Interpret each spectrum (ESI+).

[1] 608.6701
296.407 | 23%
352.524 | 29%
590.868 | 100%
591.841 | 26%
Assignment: Likely inorganic or metal-containing ion. A better scan would help confirm this. tR 73.1 min.

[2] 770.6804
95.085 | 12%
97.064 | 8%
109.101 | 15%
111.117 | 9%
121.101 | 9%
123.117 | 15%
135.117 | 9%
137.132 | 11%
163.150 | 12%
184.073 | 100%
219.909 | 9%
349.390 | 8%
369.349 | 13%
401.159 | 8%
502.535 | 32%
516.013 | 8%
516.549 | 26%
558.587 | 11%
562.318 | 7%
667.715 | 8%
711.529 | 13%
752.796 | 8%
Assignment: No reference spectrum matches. Formula: undetermined. By mass alone: 137.132 C10H17+, 135.117 C10H15+, 123.117 C9H15+, 121.101 C9H13+, 111.117 C8H15+, 109.101 C8H13+, 95.085 C7H11+. tR 73.1 min.

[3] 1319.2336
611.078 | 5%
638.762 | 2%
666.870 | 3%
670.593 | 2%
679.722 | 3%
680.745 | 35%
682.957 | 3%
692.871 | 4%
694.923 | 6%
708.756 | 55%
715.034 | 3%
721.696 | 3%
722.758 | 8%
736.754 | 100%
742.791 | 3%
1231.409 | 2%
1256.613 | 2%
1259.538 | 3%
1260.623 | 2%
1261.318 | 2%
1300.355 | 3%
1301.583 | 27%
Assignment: Best ion formula, uncertain: C90H160NO4+. Another ion of the same compound would help confirm this. Some main peaks are unassigned, so the spectrum may be mixed. tR 73.3 min.

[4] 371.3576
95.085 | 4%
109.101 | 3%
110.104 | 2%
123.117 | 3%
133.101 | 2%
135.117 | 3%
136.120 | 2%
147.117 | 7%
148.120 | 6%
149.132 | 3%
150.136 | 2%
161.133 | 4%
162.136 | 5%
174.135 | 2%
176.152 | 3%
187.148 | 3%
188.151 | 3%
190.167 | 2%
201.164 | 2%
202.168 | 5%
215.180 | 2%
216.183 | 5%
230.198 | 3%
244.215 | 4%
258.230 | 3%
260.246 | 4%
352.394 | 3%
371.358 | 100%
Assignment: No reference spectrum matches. Formula: undetermined. By mass alone: 161.133 C12H17+, 149.132 C11H17+, 147.117 C11H15+, 135.117 C10H15+, 133.101 C10H13+, 123.117 C9H15+, 109.101 C8H13+, 95.085 C7H11+. tR 73.3 min.

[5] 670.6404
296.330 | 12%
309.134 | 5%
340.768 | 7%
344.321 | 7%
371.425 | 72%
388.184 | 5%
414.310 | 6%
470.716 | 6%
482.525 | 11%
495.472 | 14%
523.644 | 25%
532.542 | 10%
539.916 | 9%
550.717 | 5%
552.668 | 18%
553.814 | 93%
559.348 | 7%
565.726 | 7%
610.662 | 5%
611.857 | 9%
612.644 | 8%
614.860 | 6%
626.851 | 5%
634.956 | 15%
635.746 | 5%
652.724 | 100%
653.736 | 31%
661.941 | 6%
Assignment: Likely inorganic or metal-containing ion. tR 73.4 min.

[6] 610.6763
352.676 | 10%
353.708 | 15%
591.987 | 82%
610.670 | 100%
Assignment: Likely inorganic or metal-containing ion. tR 73.5 min.

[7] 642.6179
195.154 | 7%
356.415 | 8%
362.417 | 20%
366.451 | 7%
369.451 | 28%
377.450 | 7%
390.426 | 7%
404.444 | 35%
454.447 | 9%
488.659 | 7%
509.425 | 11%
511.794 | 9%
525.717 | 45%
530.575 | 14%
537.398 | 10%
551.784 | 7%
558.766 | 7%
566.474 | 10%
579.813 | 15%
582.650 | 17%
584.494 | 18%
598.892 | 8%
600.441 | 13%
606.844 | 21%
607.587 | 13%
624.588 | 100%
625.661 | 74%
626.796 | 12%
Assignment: Best ion formula, uncertain: C43H80NO2+. tR 73.5 min.

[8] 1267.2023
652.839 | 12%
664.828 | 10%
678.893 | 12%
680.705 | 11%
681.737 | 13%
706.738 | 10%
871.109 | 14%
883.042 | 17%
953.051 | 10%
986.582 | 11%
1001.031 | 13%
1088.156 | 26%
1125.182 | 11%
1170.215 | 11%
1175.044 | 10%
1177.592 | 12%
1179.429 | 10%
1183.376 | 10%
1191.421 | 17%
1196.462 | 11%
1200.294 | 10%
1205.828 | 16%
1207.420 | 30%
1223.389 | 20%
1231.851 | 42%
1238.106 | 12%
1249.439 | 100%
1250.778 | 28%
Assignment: Best ion formula, uncertain: C86H156NO4+. Another ion of the same compound would help confirm this. tR 73.6 min.

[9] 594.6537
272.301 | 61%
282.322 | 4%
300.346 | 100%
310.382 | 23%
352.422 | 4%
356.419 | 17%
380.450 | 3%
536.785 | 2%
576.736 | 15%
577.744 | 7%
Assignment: Composition C40H84NO+; not identified further. A better scan would help confirm this. Some main peaks are unassigned, so the spectrum may be mixed. tR 73.6 min.

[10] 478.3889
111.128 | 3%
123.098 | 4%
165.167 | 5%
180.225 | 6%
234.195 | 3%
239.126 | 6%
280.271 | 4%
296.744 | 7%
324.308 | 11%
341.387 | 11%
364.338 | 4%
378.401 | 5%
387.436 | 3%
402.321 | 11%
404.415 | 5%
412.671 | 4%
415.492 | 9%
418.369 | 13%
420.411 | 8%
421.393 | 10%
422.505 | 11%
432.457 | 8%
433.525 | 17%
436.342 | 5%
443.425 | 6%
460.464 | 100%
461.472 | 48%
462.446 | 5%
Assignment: Best ion formula, uncertain: C29H52NO4+. Some main peaks are unassigned, so the spectrum may be mixed. tR 73.6 min.

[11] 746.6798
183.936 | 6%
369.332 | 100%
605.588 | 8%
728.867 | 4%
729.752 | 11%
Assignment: Best ion formula, uncertain: C51H88NO2+. A better scan would help confirm this. Some main peaks are unassigned, so the spectrum may be mixed. tR 73.7 min.

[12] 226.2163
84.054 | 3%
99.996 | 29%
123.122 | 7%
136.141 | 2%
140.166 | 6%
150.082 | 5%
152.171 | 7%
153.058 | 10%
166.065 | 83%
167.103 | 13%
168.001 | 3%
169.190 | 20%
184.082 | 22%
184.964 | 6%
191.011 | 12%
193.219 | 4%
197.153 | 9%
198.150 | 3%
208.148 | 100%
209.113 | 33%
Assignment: Best ion formula, uncertain: C14H28NO+. A better scan would help confirm this. Some main peaks are unassigned, so the spectrum may be mixed. tR 73.7 min.

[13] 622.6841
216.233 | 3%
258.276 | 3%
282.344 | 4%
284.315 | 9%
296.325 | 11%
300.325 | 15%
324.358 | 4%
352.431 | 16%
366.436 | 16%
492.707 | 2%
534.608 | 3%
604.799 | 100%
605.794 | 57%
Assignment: Best ion formula, uncertain: C42H88NO+. A better scan would help confirm this. tR 73.7 min.

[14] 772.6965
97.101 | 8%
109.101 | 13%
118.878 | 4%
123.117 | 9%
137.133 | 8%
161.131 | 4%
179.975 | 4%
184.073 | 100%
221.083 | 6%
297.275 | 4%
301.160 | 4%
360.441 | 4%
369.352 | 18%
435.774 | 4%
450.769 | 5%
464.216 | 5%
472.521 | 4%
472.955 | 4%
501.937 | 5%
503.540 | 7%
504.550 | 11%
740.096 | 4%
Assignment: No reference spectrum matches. Formula: undetermined. By mass alone: 137.133 C10H17+, 123.117 C9H15+, 109.101 C8H13+, 97.101 C7H13+. tR 73.8 min.

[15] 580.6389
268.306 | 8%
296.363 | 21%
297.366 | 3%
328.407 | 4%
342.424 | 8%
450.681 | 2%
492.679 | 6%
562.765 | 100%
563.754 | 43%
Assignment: Likely inorganic or metal-containing ion. tR 73.8 min.

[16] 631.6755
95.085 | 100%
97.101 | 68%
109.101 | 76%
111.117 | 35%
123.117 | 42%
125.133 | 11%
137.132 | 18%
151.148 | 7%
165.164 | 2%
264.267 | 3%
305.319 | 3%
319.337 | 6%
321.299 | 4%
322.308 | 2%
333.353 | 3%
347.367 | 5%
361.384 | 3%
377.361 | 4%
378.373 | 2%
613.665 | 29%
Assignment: C44H87O+; most likely C44H86O as [M+H]+. No structure assigned. tR 73.8 min.
Structure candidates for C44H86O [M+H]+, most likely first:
CCCCCCCCC=CCCCCCCCCCCCCC(O)CCCCCCCCCCCC=CCCCCCCCC (in silico), p=8%
CCCCCCCCC=CCCCCCCCCCCCCCC(=O)CCCCCCCCCCCCCCCCCCCC (in silico), p=3%
something else, p=89%
Assigned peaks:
95.085 = C7H11+
97.101 = C7H13+
109.101 = C8H13+
111.117 = C8H15+
123.117 = C9H15+
125.133 = C9H17+
137.132 = C10H17+
151.148 = C11H19+
319.337 = C23H43+
347.367 = C25H47+
613.665 = C44H85+ loss of H2O

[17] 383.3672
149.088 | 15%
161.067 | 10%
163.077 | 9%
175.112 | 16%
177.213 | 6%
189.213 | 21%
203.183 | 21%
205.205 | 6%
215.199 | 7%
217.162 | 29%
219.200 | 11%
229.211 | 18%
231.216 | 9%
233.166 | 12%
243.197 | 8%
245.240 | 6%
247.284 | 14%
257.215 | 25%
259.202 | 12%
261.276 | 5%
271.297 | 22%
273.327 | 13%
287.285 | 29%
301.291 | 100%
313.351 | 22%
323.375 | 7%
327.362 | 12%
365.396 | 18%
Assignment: Composition C28H47+; not identified further. A better scan would help confirm this. Some main peaks are unassigned, so the spectrum may be mixed. tR 73.9 min.

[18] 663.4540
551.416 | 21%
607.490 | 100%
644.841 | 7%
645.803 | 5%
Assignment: Composition C42H64O4P+; not identified further. A better scan would help confirm this. tR 74.0 min.

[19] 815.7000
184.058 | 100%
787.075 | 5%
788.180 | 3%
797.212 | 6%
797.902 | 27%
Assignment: Best ion formula, uncertain: C47H96N2O6P+. Some main peaks are unassigned, so the spectrum may be mixed. tR 74.1 min.

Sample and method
Species: Homo sapiens
Mass spectrometer: LTQ Orbitrap Velos
Preparation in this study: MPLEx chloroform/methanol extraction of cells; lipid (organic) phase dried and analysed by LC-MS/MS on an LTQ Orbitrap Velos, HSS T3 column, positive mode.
This injection: treatment: icMERS-CoV infection; material: primary lung fibroblasts; time: 0 h; method: lipidomics LC-MS/MS, positive mode, HSS T3, LTQ Orbitrap Velos
Title: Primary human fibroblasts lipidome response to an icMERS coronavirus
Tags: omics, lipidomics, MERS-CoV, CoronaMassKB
